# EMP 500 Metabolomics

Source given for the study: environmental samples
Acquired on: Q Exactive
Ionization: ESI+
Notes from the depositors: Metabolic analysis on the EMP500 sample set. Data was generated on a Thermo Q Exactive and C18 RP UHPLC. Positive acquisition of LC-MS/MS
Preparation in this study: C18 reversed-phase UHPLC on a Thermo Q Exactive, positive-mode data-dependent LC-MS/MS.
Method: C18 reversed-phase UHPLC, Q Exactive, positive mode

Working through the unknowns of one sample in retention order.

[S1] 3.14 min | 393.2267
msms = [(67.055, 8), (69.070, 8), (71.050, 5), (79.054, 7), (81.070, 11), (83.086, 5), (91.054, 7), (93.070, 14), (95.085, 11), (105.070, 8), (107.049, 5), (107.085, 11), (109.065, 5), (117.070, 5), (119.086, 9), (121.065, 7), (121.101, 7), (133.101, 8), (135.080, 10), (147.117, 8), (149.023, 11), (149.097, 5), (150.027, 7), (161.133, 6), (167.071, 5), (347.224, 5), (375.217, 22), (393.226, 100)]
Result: Neutral losses: H2O to 375.217. Small ions: 167.071 C9H11O3+, 161.133 C12H17+, 149.097 C10H13O+, 147.117 C11H15+, 133.101 C10H13+, 121.101 C9H13+, 119.086 C9H11+, 117.070 C9H9+, 109.065 C7H9O+, 107.085 C8H11+, 105.070 C8H9+, 95.085 C7H11+, 93.070 C7H9+, 91.054 C7H7+, 83.086 C6H11+, 81.070 C6H9+, 79.054 C6H7+, 71.050 C4H7O+, 69.070 C5H9+, 67.055 C5H7+. Commonly read as 91.054 (benzyl or tropylium), though other structures fit. No formula scored well. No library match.

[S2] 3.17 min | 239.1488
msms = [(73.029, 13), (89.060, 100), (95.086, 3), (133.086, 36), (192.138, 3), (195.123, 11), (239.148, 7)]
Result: Likely pentaethylene glycol, OCCOCCOCCOCCOCCO (C10H22O6, [M+H]+). Likely class: Organooxygen compounds.
Chance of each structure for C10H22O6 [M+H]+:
  0.87 pentaethylene glycol, OCCOCCOCCOCCOCCO
  0.13 something else
Peak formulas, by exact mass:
  73.029 C3H5O2+
  89.060 C4H9O2+ (*CCOCCO)
  133.086 C6H13O3+ (*CCOCCOCCO)
  195.123 C8H19O5+
  239.148 C10H23O6+ (precursor)

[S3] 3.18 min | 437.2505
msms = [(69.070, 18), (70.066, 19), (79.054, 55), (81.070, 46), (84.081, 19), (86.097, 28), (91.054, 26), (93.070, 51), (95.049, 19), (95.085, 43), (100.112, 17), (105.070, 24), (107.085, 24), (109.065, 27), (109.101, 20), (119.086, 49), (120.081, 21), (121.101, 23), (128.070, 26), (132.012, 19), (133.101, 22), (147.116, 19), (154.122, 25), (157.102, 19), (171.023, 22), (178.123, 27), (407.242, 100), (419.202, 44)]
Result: Neutral losses: CH2O to 407.242. Small ions: 157.102 C12H13+, 133.101 C10H13+, 121.101 C9H13+, 120.081 C8H10N+, 119.086 C9H11+, 109.101 C8H13+, 107.085 C8H11+, 105.070 C8H9+, 100.112 C6H14N+, 95.085 C7H11+, 93.070 C7H9+, 91.054 C7H7+, 86.097 C5H12N+, 84.081 C5H10N+, 81.070 C6H9+, 79.054 C6H7+, 70.066 C4H8N+, 69.070 C5H9+. Commonly read as 120.081 (phenylalanine immonium), 91.054 (benzyl or tropylium), 86.097 (leucine or isoleucine immonium), though other structures fit. No formula scored well. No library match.

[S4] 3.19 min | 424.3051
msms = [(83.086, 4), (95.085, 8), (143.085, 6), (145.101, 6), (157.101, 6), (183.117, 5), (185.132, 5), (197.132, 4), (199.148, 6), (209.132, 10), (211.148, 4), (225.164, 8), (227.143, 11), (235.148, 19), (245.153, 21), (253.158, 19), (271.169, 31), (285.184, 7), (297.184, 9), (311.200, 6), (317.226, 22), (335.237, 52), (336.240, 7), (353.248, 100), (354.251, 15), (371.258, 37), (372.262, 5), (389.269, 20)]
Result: [M+NH4]+ of C24H38O5; best candidate, uncertain: 7-Ketodeoxycholic acid, CC(CCC(=O)O)C1CCC2C3C(=O)CC4CC(O)CCC4(C)C3CC(O)C12C. Likely class: Steroids and steroid derivatives.
Chance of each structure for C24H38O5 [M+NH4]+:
  0.67 7-Ketodeoxycholic acid, CC(CCC(=O)O)C1CCC2C3C(=O)CC4CC(O)CCC4(C)C3CC(O)C12C
  0.33 something else
Peak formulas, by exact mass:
  83.086 C6H11+
  95.085 C7H11+
  143.085 C11H11+
  145.101 C11H13+
  157.101 C12H13+
  183.117 C14H15+
  185.132 C14H17+
  197.132 C15H17+
  199.148 C15H19+
  209.132 C16H17+
  211.148 C16H19+
  225.164 C17H21+
  227.143 C16H19O+
  311.200 C21H27O2+
  335.237 C24H31O+
  353.248 C24H33O2+
  371.258 C24H35O3+
  389.269 C24H37O4+

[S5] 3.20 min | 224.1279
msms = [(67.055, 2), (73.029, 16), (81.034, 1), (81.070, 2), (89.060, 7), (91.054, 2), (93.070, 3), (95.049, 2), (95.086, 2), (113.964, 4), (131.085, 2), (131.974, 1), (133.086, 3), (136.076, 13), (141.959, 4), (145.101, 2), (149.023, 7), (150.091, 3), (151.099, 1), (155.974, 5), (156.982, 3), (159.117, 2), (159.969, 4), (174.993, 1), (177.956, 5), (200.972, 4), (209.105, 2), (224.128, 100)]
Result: Best ion formula, uncertain: C12H18NO3+.
Peak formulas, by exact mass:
  67.055 C5H7+
  73.029 C3H5O2+
  81.034 C5H5O+
  81.070 C6H9+
  91.054 C7H7+
  93.070 C7H9+
  95.049 C6H7O+
  95.086 C7H11+
  131.085 C10H11+
  136.076 C8H10NO+
  145.101 C11H13+
  150.091 C9H12NO+
  209.105 C11H15NO3+•
  224.128 C12H18NO3+ (precursor)

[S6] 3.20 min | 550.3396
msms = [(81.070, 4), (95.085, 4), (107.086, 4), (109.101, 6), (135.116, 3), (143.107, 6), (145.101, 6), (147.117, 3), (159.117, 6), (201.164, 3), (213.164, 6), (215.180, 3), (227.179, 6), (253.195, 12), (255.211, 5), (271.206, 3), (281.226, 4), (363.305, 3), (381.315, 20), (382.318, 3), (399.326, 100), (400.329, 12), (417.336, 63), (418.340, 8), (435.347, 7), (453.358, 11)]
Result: Likely formula C27H48O8S ([M+NH4]+, ion C27H52NO8S+).

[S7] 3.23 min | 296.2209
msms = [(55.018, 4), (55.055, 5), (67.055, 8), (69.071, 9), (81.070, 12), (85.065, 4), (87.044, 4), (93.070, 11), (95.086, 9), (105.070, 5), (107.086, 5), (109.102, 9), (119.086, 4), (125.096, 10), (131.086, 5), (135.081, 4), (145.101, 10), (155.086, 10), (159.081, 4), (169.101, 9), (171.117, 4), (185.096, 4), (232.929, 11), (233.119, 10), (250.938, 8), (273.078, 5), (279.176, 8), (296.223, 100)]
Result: Best ion formula, uncertain: C17H30NO3+.
Peak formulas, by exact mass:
  55.018 C3H3O+
  55.055 C4H7+
  67.055 C5H7+
  69.071 C5H9+
  81.070 C6H9+
  85.065 C5H9O+
  87.044 C4H7O2+
  93.070 C7H9+
  95.086 C7H11+
  105.070 C8H9+
  107.086 C8H11+
  109.102 C8H13+
  119.086 C9H11+
  125.096 C8H13O+
  131.086 C10H11+
  135.081 C9H11O+
  145.101 C11H13+
  155.086 C12H11+
  159.081 C11H11O+
  296.223 C17H30NO3+ (precursor)

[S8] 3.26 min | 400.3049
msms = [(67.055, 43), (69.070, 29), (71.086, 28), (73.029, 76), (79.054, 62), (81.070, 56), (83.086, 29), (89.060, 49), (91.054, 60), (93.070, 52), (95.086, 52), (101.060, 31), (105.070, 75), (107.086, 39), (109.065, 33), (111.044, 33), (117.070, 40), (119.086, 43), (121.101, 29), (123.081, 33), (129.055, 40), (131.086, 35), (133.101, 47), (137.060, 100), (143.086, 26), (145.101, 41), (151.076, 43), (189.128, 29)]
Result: Likely formula C22H38O5 ([M+NH4]+, ion C22H42NO5+).
Peak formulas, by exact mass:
  67.055 C5H7+
  69.070 C5H9+
  71.086 C5H11+
  73.029 C3H5O2+
  79.054 C6H7+
  81.070 C6H9+
  83.086 C6H11+
  91.054 C7H7+
  93.070 C7H9+
  95.086 C7H11+
  101.060 C5H9O2+
  105.070 C8H9+
  107.086 C8H11+
  109.065 C7H9O+
  111.044 C6H7O2+
  117.070 C9H9+
  119.086 C9H11+
  121.101 C9H13+
  123.081 C8H11O+
  129.055 C6H9O3+
  131.086 C10H11+
  133.101 C10H13+
  137.060 C8H9O2+
  143.086 C11H11+
  145.101 C11H13+
  151.076 C9H11O2+
  189.128 C13H17O+

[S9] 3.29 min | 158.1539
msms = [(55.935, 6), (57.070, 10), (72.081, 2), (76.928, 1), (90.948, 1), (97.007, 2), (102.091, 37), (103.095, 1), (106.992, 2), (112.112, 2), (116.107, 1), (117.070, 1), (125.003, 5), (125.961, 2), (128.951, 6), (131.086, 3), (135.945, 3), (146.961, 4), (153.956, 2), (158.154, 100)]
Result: Likely formula C9H19NO ([M+H]+, ion C9H20NO+).
Chance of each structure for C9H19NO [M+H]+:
  0.06 3-methyl-N-(2-methylpropyl)butanamide, CC(C)CNC(=O)CC(C)C
  0.06 N-(2-methylpropyl)pentanamide, CCCCC(=O)NCC(C)C
  0.05 N,N-dibutylformamide, CCCCN(C=O)CCCC
  0.83 something else
Peak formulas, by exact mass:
  57.070 C4H9+
  72.081 C4H10N+
  102.091 C5H12NO+
  112.112 C7H14N+
  158.154 C9H20NO+ (precursor)

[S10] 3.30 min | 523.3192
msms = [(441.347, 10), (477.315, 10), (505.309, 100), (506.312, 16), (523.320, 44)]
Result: Neutral losses: H2O to 505.309. Formula candidates: C28H47N2O5S+ 0.73. If right, neutral C28H46N2O5S, [M+H]+. If C28H47N2O5S+: fragments: 505.309 C28H45N2O4S+, 477.315 C27H45N2O3S+, 441.347 C28H45N2O2+. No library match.

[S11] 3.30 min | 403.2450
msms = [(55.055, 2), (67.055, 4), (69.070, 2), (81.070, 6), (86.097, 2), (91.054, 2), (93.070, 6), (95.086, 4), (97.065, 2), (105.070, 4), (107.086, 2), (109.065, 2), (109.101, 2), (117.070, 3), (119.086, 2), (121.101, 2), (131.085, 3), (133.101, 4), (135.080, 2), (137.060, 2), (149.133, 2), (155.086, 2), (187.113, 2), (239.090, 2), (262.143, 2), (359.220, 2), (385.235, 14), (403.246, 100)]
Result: Neutral losses: H2O to 385.235. Small ions: 155.086 C12H11+, 149.133 C11H17+, 133.101 C10H13+, 131.085 C10H11+, 121.101 C9H13+, 119.086 C9H11+, 117.070 C9H9+, 109.101 C8H13+, 107.086 C8H11+, 105.070 C8H9+, 95.086 C7H11+, 93.070 C7H9+, 91.054 C7H7+, 86.097 C5H12N+, 81.070 C6H9+, 69.070 C5H9+, 67.055 C5H7+, 55.055 C4H7+. Commonly read as 86.097 (leucine or isoleucine immonium), though other structures fit. Formula candidates: C19H35N2O7+ 0.20. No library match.

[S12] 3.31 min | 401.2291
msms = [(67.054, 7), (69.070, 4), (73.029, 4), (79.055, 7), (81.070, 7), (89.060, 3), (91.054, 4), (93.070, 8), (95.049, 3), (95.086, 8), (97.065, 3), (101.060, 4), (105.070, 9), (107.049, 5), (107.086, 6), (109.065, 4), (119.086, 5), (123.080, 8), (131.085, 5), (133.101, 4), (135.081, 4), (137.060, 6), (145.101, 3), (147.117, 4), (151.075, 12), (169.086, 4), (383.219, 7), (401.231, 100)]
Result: Neutral losses: H2O to 383.219. Small ions: 147.117 C11H15+, 145.101 C11H13+, 135.081 C9H11O+, 133.101 C10H13+, 131.085 C10H11+, 119.086 C9H11+, 109.065 C7H9O+, 107.086 C8H11+, 105.070 C8H9+, 101.060 C5H9O2+, 97.065 C6H9O+, 95.086 C7H11+, 93.070 C7H9+, 91.054 C7H7+, 89.060 C4H9O2+, 81.070 C6H9+, 79.055 C6H7+, 73.029 C3H5O2+, 69.070 C5H9+, 67.054 C5H7+. Commonly read as 91.054 (benzyl or tropylium), 89.060 (polyethylene glycol unit), though other structures fit. Formula candidates: C19H33N2O7+ 0.24. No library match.

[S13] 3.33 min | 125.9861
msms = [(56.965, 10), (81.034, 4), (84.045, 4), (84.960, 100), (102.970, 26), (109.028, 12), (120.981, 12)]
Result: Reads as calcium adduct ion (CaC3H4NO2+).

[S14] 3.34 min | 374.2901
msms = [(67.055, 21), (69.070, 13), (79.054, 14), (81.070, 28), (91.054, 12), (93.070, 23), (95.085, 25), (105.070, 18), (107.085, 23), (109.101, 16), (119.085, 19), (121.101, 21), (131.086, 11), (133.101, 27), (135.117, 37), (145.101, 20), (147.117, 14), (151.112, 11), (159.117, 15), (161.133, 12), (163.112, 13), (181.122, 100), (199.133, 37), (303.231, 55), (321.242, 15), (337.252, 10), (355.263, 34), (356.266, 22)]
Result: Likely formula C20H36O5 ([M+NH4]+, ion C20H40NO5+).
Peak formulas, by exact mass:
  67.055 C5H7+
  69.070 C5H9+
  79.054 C6H7+
  81.070 C6H9+
  91.054 C7H7+
  93.070 C7H9+
  95.085 C7H11+
  105.070 C8H9+
  107.085 C8H11+
  109.101 C8H13+
  119.085 C9H11+
  121.101 C9H13+
  131.086 C10H11+
  133.101 C10H13+
  135.117 C10H15+
  145.101 C11H13+
  147.117 C11H15+
  151.112 C10H15O+
  159.117 C12H15+
  161.133 C12H17+
  163.112 C11H15O+
  181.122 C11H17O2+
  199.133 C11H19O3+
  303.231 C20H31O2+
  321.242 C20H33O3+

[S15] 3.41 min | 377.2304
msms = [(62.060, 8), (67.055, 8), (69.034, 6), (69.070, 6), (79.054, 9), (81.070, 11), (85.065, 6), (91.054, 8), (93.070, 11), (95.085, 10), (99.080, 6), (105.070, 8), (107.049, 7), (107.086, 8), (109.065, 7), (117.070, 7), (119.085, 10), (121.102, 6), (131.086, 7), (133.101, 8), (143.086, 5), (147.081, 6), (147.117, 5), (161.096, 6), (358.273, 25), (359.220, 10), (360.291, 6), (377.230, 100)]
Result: Best ion formula, uncertain: C22H33O5+. A better scan would help confirm this.
Peak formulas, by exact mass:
  67.055 C5H7+
  69.034 C4H5O+
  69.070 C5H9+
  79.054 C6H7+
  81.070 C6H9+
  85.065 C5H9O+
  91.054 C7H7+
  93.070 C7H9+
  95.085 C7H11+
  99.080 C6H11O+
  105.070 C8H9+
  107.049 C7H7O+
  107.086 C8H11+
  109.065 C7H9O+
  117.070 C9H9+
  119.085 C9H11+
  121.102 C9H13+
  131.086 C10H11+
  133.101 C10H13+
  143.086 C11H11+
  147.081 C10H11O+
  147.117 C11H15+
  161.096 C11H13O+
  359.220 C22H31O4+
  377.230 C22H33O5+ (precursor)

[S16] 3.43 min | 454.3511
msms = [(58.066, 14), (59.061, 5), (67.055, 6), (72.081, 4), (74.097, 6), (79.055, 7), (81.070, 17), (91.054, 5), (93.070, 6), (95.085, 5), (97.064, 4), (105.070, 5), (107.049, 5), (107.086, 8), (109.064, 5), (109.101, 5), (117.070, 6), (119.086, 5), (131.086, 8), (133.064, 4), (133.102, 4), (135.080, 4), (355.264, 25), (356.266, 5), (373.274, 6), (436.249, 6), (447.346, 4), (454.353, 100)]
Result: Best ion formula, uncertain: C26H48NO5+.
Peak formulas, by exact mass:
  58.066 C3H8N+
  67.055 C5H7+
  72.081 C4H10N+
  74.097 C4H12N+
  79.055 C6H7+
  81.070 C6H9+
  91.054 C7H7+
  93.070 C7H9+
  95.085 C7H11+
  97.064 C6H9O+
  105.070 C8H9+
  107.049 C7H7O+
  107.086 C8H11+
  109.064 C7H9O+
  109.101 C8H13+
  117.070 C9H9+
  119.086 C9H11+
  131.086 C10H11+
  133.064 C9H9O+
  133.102 C10H13+
  135.080 C9H11O+
  355.264 C24H35O2+
  373.274 C24H37O3+
  454.353 C26H48NO5+ (precursor)

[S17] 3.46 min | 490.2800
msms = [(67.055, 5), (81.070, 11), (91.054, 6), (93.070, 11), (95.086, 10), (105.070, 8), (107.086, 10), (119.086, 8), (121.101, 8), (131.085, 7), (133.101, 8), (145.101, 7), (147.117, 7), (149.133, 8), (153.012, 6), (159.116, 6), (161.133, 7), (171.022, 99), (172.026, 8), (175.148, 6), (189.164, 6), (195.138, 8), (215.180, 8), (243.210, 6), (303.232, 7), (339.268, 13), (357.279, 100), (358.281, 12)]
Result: Best ion formula, uncertain: C24H44NO7S+. A better scan would help confirm this.
Peak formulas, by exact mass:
  67.055 C5H7+
  81.070 C6H9+
  91.054 C7H7+
  93.070 C7H9+
  95.086 C7H11+
  105.070 C8H9+
  107.086 C8H11+
  119.086 C9H11+
  121.101 C9H13+
  131.085 C10H11+
  133.101 C10H13+
  145.101 C11H13+
  147.117 C11H15+
  149.133 C11H17+
  159.116 C12H15+
  161.133 C12H17+
  175.148 C13H19+
  189.164 C14H21+
  195.138 C12H19O2+
  215.180 C16H23+
  243.210 C18H27+
  303.232 C20H31O2+

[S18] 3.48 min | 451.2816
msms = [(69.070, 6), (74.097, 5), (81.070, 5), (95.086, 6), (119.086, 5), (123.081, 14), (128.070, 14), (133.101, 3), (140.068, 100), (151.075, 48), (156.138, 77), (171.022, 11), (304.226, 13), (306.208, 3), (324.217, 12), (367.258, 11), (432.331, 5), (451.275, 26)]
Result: Small ions: 156.138 C9H18NO+, 123.081 C8H11O+, 119.086 C9H11+, 95.086 C7H11+, 81.070 C6H9+, 69.070 C5H9+. No formula scored well. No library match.

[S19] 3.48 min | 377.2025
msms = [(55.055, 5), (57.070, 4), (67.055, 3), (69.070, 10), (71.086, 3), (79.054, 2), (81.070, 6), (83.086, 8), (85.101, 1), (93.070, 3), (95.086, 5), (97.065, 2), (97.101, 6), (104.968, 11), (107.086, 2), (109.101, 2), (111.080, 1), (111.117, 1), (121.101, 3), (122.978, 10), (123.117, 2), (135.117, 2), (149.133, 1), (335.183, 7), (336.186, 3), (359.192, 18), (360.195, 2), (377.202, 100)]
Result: Neutral losses: H2O to 359.192. Small ions: 149.133 C11H17+, 135.117 C10H15+, 123.117 C9H15+, 121.101 C9H13+, 111.117 C8H15+, 111.080 C7H11O+, 109.101 C8H13+, 107.086 C8H11+, 97.101 C7H13+, 95.086 C7H11+, 93.070 C7H9+, 85.101 C6H13+, 83.086 C6H11+, 81.070 C6H9+, 79.054 C6H7+, 71.086 C5H11+, 69.070 C5H9+, 67.055 C5H7+, 57.070 C4H9+, 55.055 C4H7+. No formula scored well. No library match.
